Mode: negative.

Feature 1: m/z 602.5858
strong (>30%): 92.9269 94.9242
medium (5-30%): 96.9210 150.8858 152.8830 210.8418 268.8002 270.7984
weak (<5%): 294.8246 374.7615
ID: Likely inorganic or metal-containing ion. Confidence 0.80.

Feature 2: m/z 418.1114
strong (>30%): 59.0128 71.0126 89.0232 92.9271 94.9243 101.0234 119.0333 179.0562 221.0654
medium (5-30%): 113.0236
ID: Composition C14H25ClNO11-; not identified further. Likely class: Organooxygen compounds. Confidence 0.97.
Peak formulas, by exact mass: m/z 59.0128 C2H3O2-; m/z 71.0126 C3H3O2-; m/z 89.0232 C3H5O3-; m/z 101.0234 C4H5O3-; m/z 113.0236 C5H5O3-; m/z 119.0333 C4H7O4-; m/z 221.0654 C8H13O7-

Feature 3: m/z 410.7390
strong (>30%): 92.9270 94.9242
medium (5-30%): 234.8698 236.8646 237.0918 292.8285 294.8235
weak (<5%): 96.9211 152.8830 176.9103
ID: Likely inorganic or metal-containing ion. Confidence 0.80.

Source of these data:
Study organism: Rattus norvegicus
Instrument: Thermo Q Exactive HF-X Orbitrap
This injection: method: negative ion mode, reversed phase HSS T3; chromatography: Reversed phase; ACQUITY UPLC HSS T3 (100 x 2.1mm,1.8um); material: Rat H9C2 cell line
Dataset: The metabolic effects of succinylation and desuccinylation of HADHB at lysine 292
